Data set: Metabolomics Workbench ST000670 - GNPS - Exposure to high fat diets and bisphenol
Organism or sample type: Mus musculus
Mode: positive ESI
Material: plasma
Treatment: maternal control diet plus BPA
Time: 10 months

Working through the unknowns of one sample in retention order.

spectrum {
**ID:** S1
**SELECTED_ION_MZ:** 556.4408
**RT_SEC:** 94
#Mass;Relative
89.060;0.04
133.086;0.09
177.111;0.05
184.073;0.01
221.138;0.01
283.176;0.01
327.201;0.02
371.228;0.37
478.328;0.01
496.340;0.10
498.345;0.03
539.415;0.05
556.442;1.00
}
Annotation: [M+NH4]+ of C28H58O9; a weak lead is Octaethylene glycol monododecyl ether, CCCCCCCCCCCCOCCOCCOCCOCCOCCOCCOCCOCCO or something close to it. Likely class: Organooxygen compounds. (p = 0.59).
Ranked candidates for C28H58O9 [M+NH4]+: Octaethylene glycol monododecyl ether, CCCCCCCCCCCCOCCOCCOCCOCCOCCOCCOCCOCCO (0.59); something else (0.41)
Peak formulas, by exact mass: 89.060 C4H9O2+; 133.086 C6H13O3+; 177.111 C8H17O4+; 327.201 C14H31O8+; 371.228 C16H35O9+ loss of C12H27N; 539.415 C28H59O9+ loss of NH3; 556.442 precursor

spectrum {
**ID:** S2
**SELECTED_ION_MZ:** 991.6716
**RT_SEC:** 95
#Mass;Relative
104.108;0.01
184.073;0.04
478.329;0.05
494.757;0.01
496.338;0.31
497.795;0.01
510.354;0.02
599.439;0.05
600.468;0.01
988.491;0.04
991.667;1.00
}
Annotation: Tentative composition C48H101N2O14P2+. Likely class: Glycerophospholipids. (p = 0.82).
Peak formulas, by exact mass: 184.073 C5H15NO4P+; 991.667 precursor

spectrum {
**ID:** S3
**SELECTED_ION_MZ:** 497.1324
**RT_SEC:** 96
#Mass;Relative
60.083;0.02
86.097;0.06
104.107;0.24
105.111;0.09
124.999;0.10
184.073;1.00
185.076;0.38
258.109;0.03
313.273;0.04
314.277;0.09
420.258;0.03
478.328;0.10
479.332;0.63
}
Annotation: By mass alone: 104.107 C5H14NO+, 86.097 C5H12N+. Often a marker: 104.107 (choline); isomers are possible.

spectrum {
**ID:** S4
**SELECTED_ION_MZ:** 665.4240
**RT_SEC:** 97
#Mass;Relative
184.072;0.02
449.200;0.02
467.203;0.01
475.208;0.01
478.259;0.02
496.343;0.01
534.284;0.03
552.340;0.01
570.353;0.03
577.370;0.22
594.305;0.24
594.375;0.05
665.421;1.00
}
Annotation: Tentative composition C32H66KO11+. This ion alone may not settle the call.

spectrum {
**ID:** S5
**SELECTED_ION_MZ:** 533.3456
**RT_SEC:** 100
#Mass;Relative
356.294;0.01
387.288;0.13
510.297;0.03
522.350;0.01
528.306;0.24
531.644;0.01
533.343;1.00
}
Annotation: Ion formula C26H54KO8+; adduct and structure open. This ion alone may not settle the call.

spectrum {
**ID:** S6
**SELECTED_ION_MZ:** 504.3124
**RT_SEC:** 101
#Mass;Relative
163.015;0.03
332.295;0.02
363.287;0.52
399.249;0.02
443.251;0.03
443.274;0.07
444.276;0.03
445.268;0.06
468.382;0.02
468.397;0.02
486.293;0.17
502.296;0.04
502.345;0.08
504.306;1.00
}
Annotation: Tentatively the lipid LPE 20:3 (C25H46NO7P, [M+H]+). (p = 0.64).
Peak formulas, by exact mass: 163.015 C5H8O4P+; 363.287 C23H39O3+ loss of C2H8NO4P; 443.251 C23H40O6P+ loss of C2H7NO; 445.268 C23H42O6P+ loss of C2H5NO; 486.293 C25H45NO6P+ loss of H2O; 504.306 precursor

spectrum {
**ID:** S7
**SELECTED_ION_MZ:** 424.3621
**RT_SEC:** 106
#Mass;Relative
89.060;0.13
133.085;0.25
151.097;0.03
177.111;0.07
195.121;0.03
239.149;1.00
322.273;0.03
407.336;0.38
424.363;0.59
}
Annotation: Likely Laureth-5, CCCCCCCCCCCCOCCOCCOCCOCCOCCO or a close isomer (C22H46O6, [M+NH4]+). Likely class: Organooxygen compounds. (p = 0.78).
Ranked candidates for C22H46O6 [M+NH4]+: Laureth-5, CCCCCCCCCCCCOCCOCCOCCOCCOCCO (0.78); CCCCCCCCCCC(C)OCCOCCOCCOCCOCCO (0.04); something else (0.18)
Peak formulas, by exact mass: 239.149 C10H23O6+ loss of C12H27N; 407.336 C22H47O6+ loss of NH3; 424.363 precursor

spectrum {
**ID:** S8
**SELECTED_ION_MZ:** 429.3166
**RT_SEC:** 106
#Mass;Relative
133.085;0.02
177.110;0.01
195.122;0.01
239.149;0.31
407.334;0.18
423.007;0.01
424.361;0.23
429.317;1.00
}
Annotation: Ion formula C22H46NaO6+; adduct and structure open. This ion alone may not settle the call.

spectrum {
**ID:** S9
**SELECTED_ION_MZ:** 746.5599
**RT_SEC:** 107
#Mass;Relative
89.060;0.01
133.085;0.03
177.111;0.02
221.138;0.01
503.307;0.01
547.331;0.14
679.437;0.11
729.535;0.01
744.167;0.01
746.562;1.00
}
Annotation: Tentative composition C37H80NO13+. (p = 0.64).
Ranked candidates for C37H76O13 [M+NH4]+: CCCCCCCCCCCC(C)OCCOCCOCCOCCOCCOCCOCCOCCOCCOCCOCCOCCO (in silico) (0.08); CCCCCCCCCCCCCOCCOCCOCCOCCOCCOCCOCCOCCOCCOCCOCCOCCO (0.07); something else (0.85)
Peak formulas, by exact mass: 89.060 C4H9O2+; 133.085 C6H13O3+; 177.111 C8H17O4+; 221.138 C10H21O5+; 503.307 C22H47O12+; 547.331 C24H51O13+ loss of C13H29N; 729.535 C37H77O13+ loss of NH3; 746.562 precursor

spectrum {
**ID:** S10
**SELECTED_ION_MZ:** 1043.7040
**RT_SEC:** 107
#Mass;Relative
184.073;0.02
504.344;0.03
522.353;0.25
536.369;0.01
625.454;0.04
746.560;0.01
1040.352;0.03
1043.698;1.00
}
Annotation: Tentative composition C52H105N2O14P2+.

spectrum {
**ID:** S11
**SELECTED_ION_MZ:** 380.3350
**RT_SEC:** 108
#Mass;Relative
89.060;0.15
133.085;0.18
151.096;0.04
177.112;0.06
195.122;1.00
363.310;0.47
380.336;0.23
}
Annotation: Likely 3,6,9,12-Tetraoxatetracosan-1-ol, CCCCCCCCCCCCOCCOCCOCCOCCO or a close isomer (C20H42O5, [M+NH4]+). Likely class: Organooxygen compounds. (p = 0.79).
Ranked candidates for C20H42O5 [M+NH4]+: 3,6,9,12-Tetraoxatetracosan-1-ol, CCCCCCCCCCCCOCCOCCOCCOCCO (0.79); 2-[2-[2-[2-(3-methylundecoxy)ethoxy]ethoxy]ethoxy]ethanol, CCCCCCCCC(C)CCOCCOCCOCCOCCO (0.04); something else (0.17)
Peak formulas, by exact mass: 151.096 C6H15O4+; 195.122 C8H19O5+ loss of C12H27N; 363.310 C20H43O5+ loss of NH3; 380.336 precursor

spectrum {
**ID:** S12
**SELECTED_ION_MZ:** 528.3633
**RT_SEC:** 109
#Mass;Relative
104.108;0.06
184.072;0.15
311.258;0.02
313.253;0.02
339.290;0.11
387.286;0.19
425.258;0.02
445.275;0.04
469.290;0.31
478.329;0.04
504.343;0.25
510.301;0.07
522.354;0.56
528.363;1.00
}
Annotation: Losses from the precursor: C3H9N to 469.290. By mass alone: 104.108 C5H14NO+.

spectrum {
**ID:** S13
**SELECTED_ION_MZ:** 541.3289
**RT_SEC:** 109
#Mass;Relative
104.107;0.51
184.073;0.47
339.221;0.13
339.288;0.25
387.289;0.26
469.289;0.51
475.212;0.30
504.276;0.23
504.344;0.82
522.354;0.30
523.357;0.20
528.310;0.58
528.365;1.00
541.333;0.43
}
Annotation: By mass alone: 104.107 C5H14NO+. Often a marker: 104.107 (choline); isomers are possible.

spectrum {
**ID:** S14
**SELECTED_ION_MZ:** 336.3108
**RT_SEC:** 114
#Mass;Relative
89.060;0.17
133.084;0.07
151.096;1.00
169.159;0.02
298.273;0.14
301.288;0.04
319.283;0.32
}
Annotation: Likely Triethylene Glycol Monododecyl Ether, CCCCCCCCCCCCOCCOCCOCCO or a close isomer (C18H38O4, [M+NH4]+). Likely class: Organooxygen compounds. (p = 0.79).
Ranked candidates for C18H38O4 [M+NH4]+: Triethylene Glycol Monododecyl Ether, CCCCCCCCCCCCOCCOCCOCCO (0.79); 2-[2-[2-(10-methylundecoxy)ethoxy]ethoxy]ethanol, CC(C)CCCCCCCCCOCCOCCOCCO (0.03); something else (0.18)
Peak formulas, by exact mass: 151.096 C6H15O4+ loss of C12H27N; 319.283 C18H39O4+ loss of NH3

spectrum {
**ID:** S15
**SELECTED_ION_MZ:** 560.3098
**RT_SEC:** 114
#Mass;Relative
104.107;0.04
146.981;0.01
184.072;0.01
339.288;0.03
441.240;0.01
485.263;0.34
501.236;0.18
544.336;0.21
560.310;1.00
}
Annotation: Probably LPC 18:1, C26H52NO7P, as [M+K]+. A better scan would help confirm this. (p = 0.72).
Peak formulas, by exact mass: 104.107 C5H14NO+; 339.288 C21H39O3+; 501.236 C23H43KO7P+ loss of C3H9N; 560.310 precursor

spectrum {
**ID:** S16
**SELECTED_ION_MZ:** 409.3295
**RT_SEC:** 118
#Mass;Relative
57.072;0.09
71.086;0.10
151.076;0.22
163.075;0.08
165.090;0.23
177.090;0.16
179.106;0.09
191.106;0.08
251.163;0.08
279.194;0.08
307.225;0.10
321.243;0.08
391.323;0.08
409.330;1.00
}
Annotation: Tentative composition C25H45O4+. A better scan would help confirm this. (p = 0.65).
Peak formulas, by exact mass: 71.086 C5H11+; 151.076 C9H11O2+; 163.075 C10H11O2+; 165.090 C10H13O2+; 177.090 C11H13O2+; 179.106 C11H15O2+; 191.106 C12H15O2+; 251.163 C15H23O3+ loss of C10H22O; 279.194 C17H27O3+ loss of C8H18O; 307.225 C19H31O3+ loss of C6H14O; 321.243 C20H33O3+ loss of C5H12O; 391.323 C25H43O3+ loss of H2O; 409.330 precursor

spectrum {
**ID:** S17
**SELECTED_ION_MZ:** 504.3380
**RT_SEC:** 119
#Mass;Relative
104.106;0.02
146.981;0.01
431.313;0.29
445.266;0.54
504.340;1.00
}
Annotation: Tentative composition C24H52NNaO6P+. Likely class: Glycerophospholipids. A better scan would help confirm this. (p = 0.73).
Peak formulas, by exact mass: 445.266 C21H43NaO6P+ loss of C3H9N; 504.340 precursor

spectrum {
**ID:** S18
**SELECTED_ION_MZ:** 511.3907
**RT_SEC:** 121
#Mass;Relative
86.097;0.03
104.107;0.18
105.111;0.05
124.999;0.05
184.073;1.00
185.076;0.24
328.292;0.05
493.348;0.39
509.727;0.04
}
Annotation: Ion C25H56N2O6P+, likely [M+NH4]+ of C25H52NO6P; structure open. Likely class: Glycerophospholipids. (p = 0.75).
Peak formulas, by exact mass: 104.107 C5H14NO+; 184.073 C5H15NO4P+

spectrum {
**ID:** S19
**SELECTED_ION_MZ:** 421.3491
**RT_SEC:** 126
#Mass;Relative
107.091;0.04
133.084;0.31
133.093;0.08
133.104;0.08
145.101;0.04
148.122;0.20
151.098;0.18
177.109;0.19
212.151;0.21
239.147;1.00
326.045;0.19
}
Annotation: Tentative composition C23H49O6+. A better scan would help confirm this. (p = 0.56).
Ranked candidates for C23H48O6 [M+H]+: 2-[2-[2-[2-(2-tridecoxyethoxy)ethoxy]ethoxy]ethoxy]ethanol, CCCCCCCCCCCCCOCCOCCOCCOCCOCCO (0.27); CC(C)CCCCCCCCCCOCCOCCOCCOCCOCCO (0.03); something else (0.70)
Peak formulas, by exact mass: 145.101 C11H13+; 151.098 C6H15O4+; 239.147 C10H23O6+ loss of C13H26

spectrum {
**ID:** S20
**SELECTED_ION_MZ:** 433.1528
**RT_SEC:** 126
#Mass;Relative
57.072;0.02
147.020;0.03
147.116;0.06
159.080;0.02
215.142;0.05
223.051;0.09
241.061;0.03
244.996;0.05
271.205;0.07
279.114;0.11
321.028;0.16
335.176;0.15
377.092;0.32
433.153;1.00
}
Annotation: Losses from the precursor: C4H8 to 377.092, H3PO4 to 335.176. Ranked ion formulas (unconfirmed): C21H26N2O6P+ 0.17.

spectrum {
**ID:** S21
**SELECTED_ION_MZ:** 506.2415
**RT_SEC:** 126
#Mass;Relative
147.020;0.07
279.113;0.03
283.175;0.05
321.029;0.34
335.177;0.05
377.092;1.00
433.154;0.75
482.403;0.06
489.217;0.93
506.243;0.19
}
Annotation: Ion C23H42NO7P2+, likely [M+NH4]+ of C23H38O7P2; structure open. (p = 0.81).
Ranked candidates for C23H38O7P2 [M+NH4]+: CC(C)(C)c1cc(C(C)(C)C)c(OP2OCC3(CO2)COP(=O)(O)OC3)c(C(C)(C)C)c1 (in silico) (0.18); something else (0.82)
Peak formulas, by exact mass: 147.020 C5H8O3P+; 321.029 C11H15O7P2+ loss of C12H27N; 377.092 C15H23O7P2+ loss of C8H19N; 433.154 C19H31O7P2+ loss of C4H11N; 489.217 C23H39O7P2+ loss of NH3; 506.243 precursor

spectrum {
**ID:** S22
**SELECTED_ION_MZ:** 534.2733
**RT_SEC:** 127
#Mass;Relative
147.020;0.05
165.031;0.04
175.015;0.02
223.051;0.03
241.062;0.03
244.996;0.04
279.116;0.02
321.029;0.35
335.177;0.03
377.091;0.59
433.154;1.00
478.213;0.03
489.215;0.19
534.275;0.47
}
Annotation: Losses from the precursor: C2H7N to 489.215. Ranked ion formulas (unconfirmed): C29H41KN3O4+ 0.66. The first would be C29H41N3O4 as [M+K]+. If C29H41KN3O4+: fragments: 489.215 C27H34KN2O4+, 433.154 C23H26KN2O4+, 377.091 C19H18KN2O4+, 321.029 C15H10KN2O4+, 244.996 C9H6KN2O4+, 147.020 C7H8KO+.

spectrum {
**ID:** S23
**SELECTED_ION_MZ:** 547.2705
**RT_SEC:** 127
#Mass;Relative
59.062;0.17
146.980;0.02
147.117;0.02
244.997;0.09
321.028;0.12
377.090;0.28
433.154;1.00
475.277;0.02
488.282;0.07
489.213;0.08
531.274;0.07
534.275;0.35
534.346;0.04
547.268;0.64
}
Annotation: Tentative composition C25H45N2O7P2+. This ion alone may not settle the call. (p = 0.78).
Peak formulas, by exact mass: 59.062 C2H7N2+; 321.028 C11H15O7P2+; 377.090 C15H23O7P2+ loss of C10H22N2; 433.154 C19H31O7P2+ loss of C6H14N2; 489.213 C23H39O7P2+ loss of C2H6N2; 547.268 precursor

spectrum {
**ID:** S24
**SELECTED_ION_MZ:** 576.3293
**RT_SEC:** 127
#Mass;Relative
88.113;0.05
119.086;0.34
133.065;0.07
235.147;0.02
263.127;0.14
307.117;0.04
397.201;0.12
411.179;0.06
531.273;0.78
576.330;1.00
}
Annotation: Losses from the precursor: C2H7N to 531.273. By mass alone: 119.086 C9H11+, 88.113 C5H14N+. Ranked ion formulas (unconfirmed): C28H51NO9P+ 0.17.

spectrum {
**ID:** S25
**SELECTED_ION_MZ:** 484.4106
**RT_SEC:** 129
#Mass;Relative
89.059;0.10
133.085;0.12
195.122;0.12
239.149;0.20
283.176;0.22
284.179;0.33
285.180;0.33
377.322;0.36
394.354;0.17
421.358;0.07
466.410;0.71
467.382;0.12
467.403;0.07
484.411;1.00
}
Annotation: Tentative composition C25H56NO7+. What was isolated is the M+2 isotope of that ion.

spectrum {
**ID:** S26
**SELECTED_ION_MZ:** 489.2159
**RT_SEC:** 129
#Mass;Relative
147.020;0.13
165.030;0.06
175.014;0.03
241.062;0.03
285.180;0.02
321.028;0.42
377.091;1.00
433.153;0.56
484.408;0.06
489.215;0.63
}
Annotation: Tentative composition C23H39O7P2+. This ion alone may not settle the call. (p = 0.78).
Peak formulas, by exact mass: 147.020 C5H8O3P+; 165.030 C5H10O4P+; 321.028 C11H15O7P2+ loss of C12H24; 377.091 C15H23O7P2+ loss of C8H16; 433.153 C19H31O7P2+ loss of C4H8; 489.215 precursor

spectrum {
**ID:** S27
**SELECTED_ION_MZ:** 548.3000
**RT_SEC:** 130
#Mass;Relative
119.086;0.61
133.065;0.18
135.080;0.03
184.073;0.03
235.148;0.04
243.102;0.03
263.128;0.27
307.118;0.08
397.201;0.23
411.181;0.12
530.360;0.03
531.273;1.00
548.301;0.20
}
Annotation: Ion C33H42NO6+, likely [M+NH4]+ of C33H38O6; structure open. (p = 0.90).
Peak formulas, by exact mass: 119.086 C9H11+; 133.065 C9H9O+; 235.148 C18H19+; 263.128 C15H19O4+; 307.118 C16H19O6+; 397.201 C24H29O5+ loss of C9H13NO; 411.181 C24H27O6+ loss of C9H15N; 531.273 C33H39O6+ loss of NH3; 548.301 precursor

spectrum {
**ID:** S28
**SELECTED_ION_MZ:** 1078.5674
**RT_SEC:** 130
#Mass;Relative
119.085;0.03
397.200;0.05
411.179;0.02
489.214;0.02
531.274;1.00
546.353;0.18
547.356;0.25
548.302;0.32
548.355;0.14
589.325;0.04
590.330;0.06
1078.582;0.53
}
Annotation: Tentative composition C66H80NO12+. This ion alone may not settle the call. Some main peaks are unassigned, so the spectrum may be mixed.

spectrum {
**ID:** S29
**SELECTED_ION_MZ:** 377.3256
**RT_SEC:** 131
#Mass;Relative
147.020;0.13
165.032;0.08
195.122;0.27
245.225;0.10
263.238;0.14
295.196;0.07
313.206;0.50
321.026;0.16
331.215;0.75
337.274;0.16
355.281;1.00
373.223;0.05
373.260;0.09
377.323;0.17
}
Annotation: Tentative composition C21H45O5+. A better scan would help confirm this.
